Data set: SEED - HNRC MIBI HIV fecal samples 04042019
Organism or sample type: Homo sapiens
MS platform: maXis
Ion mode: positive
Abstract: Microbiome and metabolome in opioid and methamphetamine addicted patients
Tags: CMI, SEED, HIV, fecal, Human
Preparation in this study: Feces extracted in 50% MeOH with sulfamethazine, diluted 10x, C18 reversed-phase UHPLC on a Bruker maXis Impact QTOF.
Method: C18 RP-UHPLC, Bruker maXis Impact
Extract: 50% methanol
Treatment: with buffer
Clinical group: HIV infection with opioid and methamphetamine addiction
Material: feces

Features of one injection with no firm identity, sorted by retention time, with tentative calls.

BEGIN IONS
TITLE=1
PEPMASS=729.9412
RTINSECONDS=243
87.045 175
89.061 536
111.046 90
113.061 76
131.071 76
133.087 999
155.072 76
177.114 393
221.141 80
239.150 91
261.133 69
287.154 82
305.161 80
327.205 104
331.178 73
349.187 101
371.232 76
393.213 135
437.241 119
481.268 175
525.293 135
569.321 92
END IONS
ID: Low-mass fragments fit 111.046 C6H7O2+, 89.061 C4H9O2+, 87.045 C4H7O2+. Often a marker: 89.061 (polyethylene glycol unit); isomers are possible. No confident formula. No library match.

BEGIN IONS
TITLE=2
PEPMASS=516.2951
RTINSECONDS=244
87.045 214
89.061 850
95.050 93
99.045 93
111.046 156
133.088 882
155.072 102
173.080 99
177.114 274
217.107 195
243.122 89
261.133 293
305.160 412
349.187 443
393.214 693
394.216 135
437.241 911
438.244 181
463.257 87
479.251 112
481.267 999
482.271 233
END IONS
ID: Low-mass fragments fit 111.046 C6H7O2+, 89.061 C4H9O2+, 87.045 C4H7O2+. Often a marker: 89.061 (polyethylene glycol unit); isomers are possible. No confident formula. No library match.

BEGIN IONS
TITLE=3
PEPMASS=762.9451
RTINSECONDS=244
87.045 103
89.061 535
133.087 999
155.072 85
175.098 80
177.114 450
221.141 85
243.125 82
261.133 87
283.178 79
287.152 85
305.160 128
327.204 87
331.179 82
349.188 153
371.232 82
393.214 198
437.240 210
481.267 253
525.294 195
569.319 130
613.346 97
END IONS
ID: Low-mass fragments fit 89.061 C4H9O2+, 87.045 C4H7O2+. Often a marker: 89.061 (polyethylene glycol unit); isomers are possible. No confident formula. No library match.

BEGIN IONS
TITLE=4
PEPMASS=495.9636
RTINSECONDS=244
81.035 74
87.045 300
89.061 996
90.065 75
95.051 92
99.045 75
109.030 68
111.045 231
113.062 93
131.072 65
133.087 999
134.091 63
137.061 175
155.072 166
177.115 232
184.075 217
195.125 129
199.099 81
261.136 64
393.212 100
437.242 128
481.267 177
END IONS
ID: Low-mass fragments fit 109.030 C6H5O2+, 95.051 C6H7O+, 89.061 C4H9O2+, 87.045 C4H7O2+, 81.035 C5H5O+. Often a marker: 89.061 (polyethylene glycol unit); isomers are possible. No confident formula. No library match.

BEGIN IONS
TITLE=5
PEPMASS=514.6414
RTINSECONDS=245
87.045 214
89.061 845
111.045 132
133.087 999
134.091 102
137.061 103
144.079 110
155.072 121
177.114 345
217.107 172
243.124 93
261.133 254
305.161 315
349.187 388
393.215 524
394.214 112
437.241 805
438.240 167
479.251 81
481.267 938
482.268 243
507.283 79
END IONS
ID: Low-mass fragments fit 89.061 C4H9O2+, 87.045 C4H7O2+. Often a marker: 89.061 (polyethylene glycol unit); isomers are possible. No confident formula. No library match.

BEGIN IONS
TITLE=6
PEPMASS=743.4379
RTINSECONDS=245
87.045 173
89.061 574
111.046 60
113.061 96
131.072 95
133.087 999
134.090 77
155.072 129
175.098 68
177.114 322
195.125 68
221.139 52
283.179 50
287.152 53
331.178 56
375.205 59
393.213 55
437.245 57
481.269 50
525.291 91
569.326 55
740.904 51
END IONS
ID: Low-mass fragments fit 113.061 C6H9O2+, 111.046 C6H7O2+, 89.061 C4H9O2+, 87.045 C4H7O2+. Often a marker: 89.061 (polyethylene glycol unit); isomers are possible. No confident formula. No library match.

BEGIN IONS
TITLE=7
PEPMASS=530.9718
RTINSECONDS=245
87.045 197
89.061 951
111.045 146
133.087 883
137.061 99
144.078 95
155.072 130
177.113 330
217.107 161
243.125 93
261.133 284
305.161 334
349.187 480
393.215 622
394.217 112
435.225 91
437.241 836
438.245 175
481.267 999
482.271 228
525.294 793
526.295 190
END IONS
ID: Low-mass fragments fit 89.061 C4H9O2+, 87.045 C4H7O2+. Often a marker: 89.061 (polyethylene glycol unit); isomers are possible. No confident formula. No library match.

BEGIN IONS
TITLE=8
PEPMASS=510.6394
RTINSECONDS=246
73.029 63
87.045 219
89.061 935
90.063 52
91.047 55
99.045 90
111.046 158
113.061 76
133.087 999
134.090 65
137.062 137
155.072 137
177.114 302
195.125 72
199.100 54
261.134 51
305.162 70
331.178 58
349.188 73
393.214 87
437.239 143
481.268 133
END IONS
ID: Low-mass fragments fit 111.046 C6H7O2+, 89.061 C4H9O2+, 87.045 C4H7O2+, 73.029 C3H5O2+. Often a marker: 89.061 (polyethylene glycol unit); isomers are possible. No confident formula. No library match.

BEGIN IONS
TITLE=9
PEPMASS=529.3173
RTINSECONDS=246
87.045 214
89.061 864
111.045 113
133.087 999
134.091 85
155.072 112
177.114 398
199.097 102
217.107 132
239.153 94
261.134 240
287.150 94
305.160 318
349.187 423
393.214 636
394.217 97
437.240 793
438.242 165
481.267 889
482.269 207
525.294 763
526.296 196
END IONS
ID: Low-mass fragments fit 89.061 C4H9O2+, 87.045 C4H7O2+. Often a marker: 89.061 (polyethylene glycol unit); isomers are possible. No confident formula. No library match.

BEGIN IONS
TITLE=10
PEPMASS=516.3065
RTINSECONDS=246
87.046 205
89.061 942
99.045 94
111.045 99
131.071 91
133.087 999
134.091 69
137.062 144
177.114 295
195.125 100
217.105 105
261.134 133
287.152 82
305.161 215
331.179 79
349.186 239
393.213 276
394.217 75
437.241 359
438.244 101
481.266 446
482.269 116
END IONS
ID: Mass differences fit H2O + NH3 to 481.266. Low-mass fragments fit 137.062 C8H9O2+, 99.045 C5H7O2+, 89.061 C4H9O2+. Often a marker: 89.061 (polyethylene glycol unit); isomers are possible. No confident formula. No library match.

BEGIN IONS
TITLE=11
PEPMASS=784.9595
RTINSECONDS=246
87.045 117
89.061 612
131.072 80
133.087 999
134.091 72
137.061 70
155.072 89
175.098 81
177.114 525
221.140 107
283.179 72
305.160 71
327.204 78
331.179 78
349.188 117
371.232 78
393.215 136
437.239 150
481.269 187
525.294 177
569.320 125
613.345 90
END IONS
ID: Low-mass fragments fit 89.061 C4H9O2+, 87.045 C4H7O2+. Often a marker: 89.061 (polyethylene glycol unit); isomers are possible. No confident formula. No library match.

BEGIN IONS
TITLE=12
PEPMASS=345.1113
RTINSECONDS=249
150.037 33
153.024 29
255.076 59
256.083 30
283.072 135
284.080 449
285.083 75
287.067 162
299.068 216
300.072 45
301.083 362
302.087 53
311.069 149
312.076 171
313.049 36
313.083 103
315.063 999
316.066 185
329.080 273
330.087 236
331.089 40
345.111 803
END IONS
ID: Mass differences fit CH4O to 313.083, C2H6O to 299.068. Formula candidates: C17H17N2O6+ (78% of fragment height). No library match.

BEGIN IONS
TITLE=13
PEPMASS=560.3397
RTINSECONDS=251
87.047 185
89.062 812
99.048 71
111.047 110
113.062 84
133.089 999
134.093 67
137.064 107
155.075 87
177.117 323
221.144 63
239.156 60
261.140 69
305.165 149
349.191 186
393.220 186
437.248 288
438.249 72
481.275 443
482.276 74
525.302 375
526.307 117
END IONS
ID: Mass differences fit H2O + NH3 to 525.302. No confident formula. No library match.

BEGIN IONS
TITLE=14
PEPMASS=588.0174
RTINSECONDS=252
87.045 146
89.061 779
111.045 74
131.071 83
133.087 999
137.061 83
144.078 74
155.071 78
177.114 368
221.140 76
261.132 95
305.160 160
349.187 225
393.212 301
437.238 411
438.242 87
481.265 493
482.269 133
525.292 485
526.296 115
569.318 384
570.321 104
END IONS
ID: Low-mass fragments fit 89.061 C4H9O2+, 87.045 C4H7O2+. Often a marker: 89.061 (polyethylene glycol unit); isomers are possible. No confident formula. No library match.

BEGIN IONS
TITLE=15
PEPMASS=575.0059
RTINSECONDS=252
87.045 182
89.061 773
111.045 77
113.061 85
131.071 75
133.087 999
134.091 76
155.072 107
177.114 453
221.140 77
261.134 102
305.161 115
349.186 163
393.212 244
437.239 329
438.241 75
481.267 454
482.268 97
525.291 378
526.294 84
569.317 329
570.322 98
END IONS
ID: Low-mass fragments fit 113.061 C6H9O2+, 89.061 C4H9O2+, 87.045 C4H7O2+. Often a marker: 89.061 (polyethylene glycol unit); isomers are possible. No confident formula. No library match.

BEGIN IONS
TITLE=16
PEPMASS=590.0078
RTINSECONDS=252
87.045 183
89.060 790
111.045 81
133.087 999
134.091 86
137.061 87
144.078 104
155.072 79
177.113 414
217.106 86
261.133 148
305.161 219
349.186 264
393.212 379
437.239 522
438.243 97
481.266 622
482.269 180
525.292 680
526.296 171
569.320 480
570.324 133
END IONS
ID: Low-mass fragments fit 111.045 C6H7O2+, 89.060 C4H9O2+, 87.045 C4H7O2+. Often a marker: 89.060 (polyethylene glycol unit); isomers are possible. No confident formula. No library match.

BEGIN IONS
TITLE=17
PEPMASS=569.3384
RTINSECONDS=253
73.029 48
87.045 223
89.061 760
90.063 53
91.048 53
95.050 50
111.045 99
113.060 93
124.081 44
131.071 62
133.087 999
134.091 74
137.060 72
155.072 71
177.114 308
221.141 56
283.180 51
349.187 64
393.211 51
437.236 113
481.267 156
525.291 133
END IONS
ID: Low-mass fragments fit 89.061 C4H9O2+, 87.045 C4H7O2+. Often a marker: 89.061 (polyethylene glycol unit); isomers are possible. No confident formula. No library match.

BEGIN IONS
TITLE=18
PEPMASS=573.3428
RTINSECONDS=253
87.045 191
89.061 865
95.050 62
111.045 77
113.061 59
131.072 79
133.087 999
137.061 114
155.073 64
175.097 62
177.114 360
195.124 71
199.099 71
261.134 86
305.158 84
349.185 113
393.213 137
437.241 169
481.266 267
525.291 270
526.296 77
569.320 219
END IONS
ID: Low-mass fragments fit 137.061 C8H9O2+, 113.061 C6H9O2+, 95.050 C6H7O+, 89.061 C4H9O2+, 87.045 C4H7O2+. Often a marker: 89.061 (polyethylene glycol unit); isomers are possible. No confident formula. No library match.

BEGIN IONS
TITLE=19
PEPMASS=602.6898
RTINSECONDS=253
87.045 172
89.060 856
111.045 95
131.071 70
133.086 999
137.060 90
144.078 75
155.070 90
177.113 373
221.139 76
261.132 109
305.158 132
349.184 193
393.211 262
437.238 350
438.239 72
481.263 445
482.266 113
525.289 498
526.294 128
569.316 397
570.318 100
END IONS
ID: Low-mass fragments fit 89.060 C4H9O2+, 87.045 C4H7O2+. Often a marker: 89.060 (polyethylene glycol unit); isomers are possible. No confident formula. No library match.

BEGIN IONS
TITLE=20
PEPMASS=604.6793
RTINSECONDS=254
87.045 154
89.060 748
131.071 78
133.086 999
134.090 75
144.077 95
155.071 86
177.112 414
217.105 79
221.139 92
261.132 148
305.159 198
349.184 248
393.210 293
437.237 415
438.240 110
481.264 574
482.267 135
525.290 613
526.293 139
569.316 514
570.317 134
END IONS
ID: Low-mass fragments fit 89.060 C4H9O2+, 87.045 C4H7O2+. Often a marker: 89.060 (polyethylene glycol unit); isomers are possible. No confident formula. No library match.

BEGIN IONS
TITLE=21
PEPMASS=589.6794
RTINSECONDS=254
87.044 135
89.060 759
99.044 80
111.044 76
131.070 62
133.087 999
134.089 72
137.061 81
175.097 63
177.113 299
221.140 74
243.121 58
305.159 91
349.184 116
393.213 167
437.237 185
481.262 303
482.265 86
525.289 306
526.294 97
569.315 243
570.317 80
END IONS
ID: Low-mass fragments fit 89.060 C4H9O2+, 87.044 C4H7O2+. Often a marker: 89.060 (polyethylene glycol unit); isomers are possible. No confident formula. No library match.

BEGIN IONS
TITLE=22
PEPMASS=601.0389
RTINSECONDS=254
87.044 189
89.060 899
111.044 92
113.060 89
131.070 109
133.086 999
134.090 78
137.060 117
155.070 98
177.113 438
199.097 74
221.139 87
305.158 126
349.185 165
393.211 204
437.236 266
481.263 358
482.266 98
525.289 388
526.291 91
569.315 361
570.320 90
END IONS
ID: Low-mass fragments fit 89.060 C4H9O2+, 87.044 C4H7O2+. Often a marker: 89.060 (polyethylene glycol unit); isomers are possible. No confident formula. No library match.
